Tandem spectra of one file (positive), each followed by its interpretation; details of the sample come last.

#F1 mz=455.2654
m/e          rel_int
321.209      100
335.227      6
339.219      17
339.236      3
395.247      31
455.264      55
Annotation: Precursor loses C2H4O2 to 395.247. Tentative formulas, best first: C21H45O6P2+, score 0.14; C21H43O8S+, score 0.09. Retention time: 3.1 min.

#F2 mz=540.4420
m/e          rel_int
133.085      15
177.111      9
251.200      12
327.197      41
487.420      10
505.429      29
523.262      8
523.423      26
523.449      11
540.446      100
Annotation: Tentative composition C28H62NO8+. This scan alone may not settle the call. Retention time: 3.1 min.

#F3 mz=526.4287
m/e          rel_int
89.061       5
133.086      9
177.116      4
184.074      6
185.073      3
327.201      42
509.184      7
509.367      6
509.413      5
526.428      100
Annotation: Likely formula C27H56O8 ([M+NH4]+, ion C27H60NO8+). This scan alone may not settle the call. Confidence 0.88. Retention time: 3.1 min.
Peak assignments: 327.201: C14H31O8+; 526.428: precursor
Possible structures for C27H56O8 [M+NH4]+ (probability): CCCCCCCCCCCCCOCCOCCOCCOCCOCCOCCOCCO (0.07); CCCCCCCCCCCC(C)OCCOCCOCCOCCOCCOCCOCCO (in silico) (0.05); other (0.88)

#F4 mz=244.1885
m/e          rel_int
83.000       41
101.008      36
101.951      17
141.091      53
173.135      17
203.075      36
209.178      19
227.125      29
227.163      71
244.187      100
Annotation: Precursor loses NH3 to 227.163. Tentative formulas, best first: C13H26NO3+, score 0.85. If right, neutral C13H25NO3, [M+H]+. Assuming C13H26NO3+: main product ions: 227.163 C13H23O3+, 141.091 C8H13O2+. Retention time: 3.1 min.

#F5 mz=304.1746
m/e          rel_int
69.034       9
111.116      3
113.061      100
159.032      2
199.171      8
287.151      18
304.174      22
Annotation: Likely C=C(C)C(=O)OCCOCCOCCOC(=O)C(=C)C (C14H22O6, [M+NH4]+). Class: Carboxylic acids and derivatives. Confidence 0.79. Retention time: 3.1 min.
Peak assignments: 69.034: C4H5O+ (piece *C(=O)C(=C)C); 113.061: C6H9O2+ (piece *CCOC(=O)C(=C)C); 287.151: C14H23O6+; 304.174: precursor
Possible structures for C14H22O6 [M+NH4]+ (probability): C=C(C)C(=O)OCCOCCOCCOC(=O)C(=C)C (0.79); other (0.21)

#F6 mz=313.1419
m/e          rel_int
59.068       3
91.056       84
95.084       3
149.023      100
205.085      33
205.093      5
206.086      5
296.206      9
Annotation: [M+H]+ of C19H20O4; probably Benzyl butyl phthalate, CCCCOC(=O)c1ccccc1C(=O)OCc1ccccc1 or a near isomer. Class: Benzene and substituted derivatives. This scan alone may not settle the call. Confidence 0.80. Retention time: 3.1 min.
Peak assignments: 149.023: C8H5O3+; 205.085: C12H13O3+
Possible structures for C19H20O4 [M+H]+ (probability): Benzyl butyl phthalate, CCCCOC(=O)c1ccccc1C(=O)OCc1ccccc1 (0.80); other (0.20)

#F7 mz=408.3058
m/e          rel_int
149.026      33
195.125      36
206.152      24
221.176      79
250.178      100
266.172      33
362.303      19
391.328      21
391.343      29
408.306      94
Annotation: Precursor loses CH2O2 to 362.303. Retention time: 3.1 min.

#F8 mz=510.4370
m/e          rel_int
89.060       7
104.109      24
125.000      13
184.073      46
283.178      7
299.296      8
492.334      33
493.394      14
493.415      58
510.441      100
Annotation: Precursor loses NH3 to 493.415. By mass alone: 89.060 C4H9O2+. Retention time: 3.1 min.

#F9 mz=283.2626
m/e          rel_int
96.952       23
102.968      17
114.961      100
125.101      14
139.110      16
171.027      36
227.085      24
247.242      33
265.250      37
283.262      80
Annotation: Ion formula C18H35O2+; adduct and structure open. Much of the strong signal is not assigned to this ion. Retention time: 3.2 min.

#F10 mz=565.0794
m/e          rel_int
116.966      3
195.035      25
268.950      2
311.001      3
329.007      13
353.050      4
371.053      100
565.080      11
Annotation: Tentative formulas, best first: C16H27N2O16P2+, score 0.16. Retention time: 3.2 min.

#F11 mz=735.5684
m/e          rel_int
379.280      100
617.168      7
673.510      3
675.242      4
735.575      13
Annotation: Ion formula C42H80NaO8+; adduct and structure open. This scan alone may not settle the call. Confidence 0.92. Retention time: 3.2 min.
Peak assignments: 379.280: C21H40NaO4+; 735.575: precursor

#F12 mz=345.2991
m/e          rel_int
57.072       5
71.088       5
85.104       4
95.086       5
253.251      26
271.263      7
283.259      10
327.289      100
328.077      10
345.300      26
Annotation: A weak lead: MG 17:0, C20H40O4, [M+H]+. Confidence 0.62. Retention time: 3.2 min.
Peak assignments: 95.086: C7H11+; 253.251: C17H33O+; 271.263: C17H35O2+; 327.289: C20H39O3+; 345.300: precursor

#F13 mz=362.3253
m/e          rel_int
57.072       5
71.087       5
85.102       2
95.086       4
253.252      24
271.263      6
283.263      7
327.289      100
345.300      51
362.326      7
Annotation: Likely the lipid MG 17:0 (C20H40O4, [M+NH4]+). Confidence 0.83. Retention time: 3.2 min.
Peak assignments: 95.086: C7H11+; 253.252: C17H33O+; 271.263: C17H35O2+; 283.263: C18H35O2+; 327.289: C20H39O3+; 345.300: C20H41O4+; 362.326: precursor

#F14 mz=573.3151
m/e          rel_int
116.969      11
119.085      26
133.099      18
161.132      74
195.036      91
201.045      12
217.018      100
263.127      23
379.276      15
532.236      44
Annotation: By mass alone: 161.132 C12H17+, 119.085 C9H11+. Retention time: 3.2 min.

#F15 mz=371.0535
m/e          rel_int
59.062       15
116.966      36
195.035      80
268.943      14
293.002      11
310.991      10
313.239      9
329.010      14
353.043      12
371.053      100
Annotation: Reads as metal adduct ion. This scan alone may not settle the call. Confidence 0.74. Retention time: 3.3 min.

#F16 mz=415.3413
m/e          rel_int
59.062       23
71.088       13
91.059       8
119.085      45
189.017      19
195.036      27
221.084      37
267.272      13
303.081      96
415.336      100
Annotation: Tentative composition C24H47O5+. This scan alone may not settle the call. Retention time: 3.3 min.

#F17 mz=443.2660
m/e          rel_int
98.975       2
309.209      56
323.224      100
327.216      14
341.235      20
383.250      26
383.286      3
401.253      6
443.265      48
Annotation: Precursor loses C2H4O2 to 383.250. Tentative formulas, best first: C20H45O6P2+, score 0.26. Retention time: 3.3 min.

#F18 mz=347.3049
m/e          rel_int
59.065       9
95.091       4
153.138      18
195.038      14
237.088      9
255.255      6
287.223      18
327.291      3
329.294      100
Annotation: Tentative composition C20H44O2P+. This scan alone may not settle the call. Retention time: 3.3 min.

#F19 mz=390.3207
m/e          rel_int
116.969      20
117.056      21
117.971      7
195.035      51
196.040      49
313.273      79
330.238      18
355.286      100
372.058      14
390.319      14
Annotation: Likely formula C21H40O5 ([M+NH4]+, ion C21H44NO5+). Class: Glycerolipids. Confidence 0.99. Retention time: 3.3 min.
Peak assignments: 117.056: C5H9O3+; 313.273: C19H37O3+; 355.286: C21H39O4+; 390.319: precursor

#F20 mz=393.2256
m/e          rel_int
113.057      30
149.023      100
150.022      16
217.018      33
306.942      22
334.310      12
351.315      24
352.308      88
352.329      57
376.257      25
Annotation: Tentative composition C22H33O6+. This scan alone may not settle the call. Retention time: 3.3 min.

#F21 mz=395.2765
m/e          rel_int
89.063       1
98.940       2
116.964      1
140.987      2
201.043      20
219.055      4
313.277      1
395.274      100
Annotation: Ion formula C21H40NaO5+; adduct and structure open. Another ion of the same compound would help confirm this. Retention time: 3.3 min.

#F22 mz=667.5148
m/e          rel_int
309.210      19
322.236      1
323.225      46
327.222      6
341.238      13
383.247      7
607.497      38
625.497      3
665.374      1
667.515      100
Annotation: Precursor loses C2H4O2 to 607.497. Tentative formulas, best first: C38H72N2O5P+, score 0.12. Retention time: 3.3 min.

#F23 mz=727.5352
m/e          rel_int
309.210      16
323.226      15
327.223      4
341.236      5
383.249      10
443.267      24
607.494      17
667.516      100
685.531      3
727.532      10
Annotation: Precursor loses C2H4O2 to 667.516. Tentative formulas, best first: C40H76N2O7P+, score 0.11. Retention time: 3.3 min.

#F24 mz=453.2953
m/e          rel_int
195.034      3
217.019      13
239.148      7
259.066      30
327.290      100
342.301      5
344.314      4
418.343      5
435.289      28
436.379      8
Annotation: Likely formula C22H45O7P ([M+H]+, ion C22H46O7P+). Confidence 0.73. Retention time: 3.4 min.
Peak assignments: 327.290: C20H39O3+; 435.289: C22H44O6P+
Possible structures for C22H45O7P [M+H]+ (probability): CCCCCCCCCCCCCCCCC(=O)OCC(O)COP(=O)(OC)OC (in silico) (0.16); other (0.84)

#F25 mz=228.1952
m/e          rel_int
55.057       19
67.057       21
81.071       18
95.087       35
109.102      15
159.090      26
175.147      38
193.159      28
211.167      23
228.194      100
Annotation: Ion formula C13H26NO2+; adduct and structure open. This scan alone may not settle the call. Retention time: 3.4 min.

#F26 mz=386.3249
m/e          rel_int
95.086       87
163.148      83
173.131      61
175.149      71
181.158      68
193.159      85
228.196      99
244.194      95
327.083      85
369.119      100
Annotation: By mass alone: 95.086 C7H11+. Retention time: 3.4 min.

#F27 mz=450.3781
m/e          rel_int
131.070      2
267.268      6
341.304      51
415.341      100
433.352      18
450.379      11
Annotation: Tentatively 3-(2,3-Dihydroxypropoxy)-2-hydroxypropyl stearate, CCCCCCCCCCCCCCCCCC(=O)OCC(O)COCC(O)CO or a related isomer (C24H48O6, [M+NH4]+). Class: Glycerolipids. Confidence 0.65. Retention time: 3.4 min.
Peak assignments: 341.304: C21H41O3+; 415.341: C24H47O5+; 433.352: C24H49O6+; 450.379: precursor
Possible structures for C24H48O6 [M+NH4]+ (probability): 3-(2,3-Dihydroxypropoxy)-2-hydroxypropyl stearate, CCCCCCCCCCCCCCCCCC(=O)OCC(O)COCC(O)CO (0.65); CC(C)CCCCCCCCCCCCCCC(=O)OCC(O)COCC(O)CO (0.09); CCCCCCCCCCCCCCCCCC(=O)OC(CO)COCC(O)CO (0.04); [2-(2,3-dihydroxypropoxy)-3-hydroxypropyl] octadecanoate, CCCCCCCCCCCCCCCCCC(=O)OCC(CO)OCC(O)CO (0.04); other (0.18)

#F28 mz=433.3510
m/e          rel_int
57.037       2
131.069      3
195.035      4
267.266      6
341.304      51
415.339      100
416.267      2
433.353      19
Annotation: Tentatively 3-(2,3-Dihydroxypropoxy)-2-hydroxypropyl stearate, CCCCCCCCCCCCCCCCCC(=O)OCC(O)COCC(O)CO or a related isomer (C24H48O6, [M+H]+). Class: Glycerolipids. Confidence 0.64. Retention time: 3.4 min.
Peak assignments: 267.266: C18H35O+; 341.304: C21H41O3+; 415.339: C24H47O5+; 433.353: precursor
Possible structures for C24H48O6 [M+H]+ (probability): 3-(2,3-Dihydroxypropoxy)-2-hydroxypropyl stearate, CCCCCCCCCCCCCCCCCC(=O)OCC(O)COCC(O)CO (0.64); CCCCCCCCCCCCCCCCCC(=O)OC(CO)COCC(O)CO (0.09); [2-(2,3-dihydroxypropoxy)-3-hydroxypropyl] octadecanoate, CCCCCCCCCCCCCCCCCC(=O)OCC(CO)OCC(O)CO (0.04); CC(C)CCCCCCCCCCCCCCC(=O)OCC(O)COCC(O)CO (0.03); other (0.20)

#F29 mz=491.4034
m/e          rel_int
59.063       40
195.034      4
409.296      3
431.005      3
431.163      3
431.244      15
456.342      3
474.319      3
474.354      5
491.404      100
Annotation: Ion formula C26H55N2O6+; adduct and structure open. Another ion of the same compound would help confirm this. Retention time: 3.5 min.

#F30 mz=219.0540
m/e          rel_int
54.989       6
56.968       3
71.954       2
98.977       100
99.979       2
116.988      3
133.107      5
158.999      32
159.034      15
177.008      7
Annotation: Reads as metal adduct ion. Confidence 0.60. Retention time: 3.5 min.

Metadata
Organism: Homo sapiens
Study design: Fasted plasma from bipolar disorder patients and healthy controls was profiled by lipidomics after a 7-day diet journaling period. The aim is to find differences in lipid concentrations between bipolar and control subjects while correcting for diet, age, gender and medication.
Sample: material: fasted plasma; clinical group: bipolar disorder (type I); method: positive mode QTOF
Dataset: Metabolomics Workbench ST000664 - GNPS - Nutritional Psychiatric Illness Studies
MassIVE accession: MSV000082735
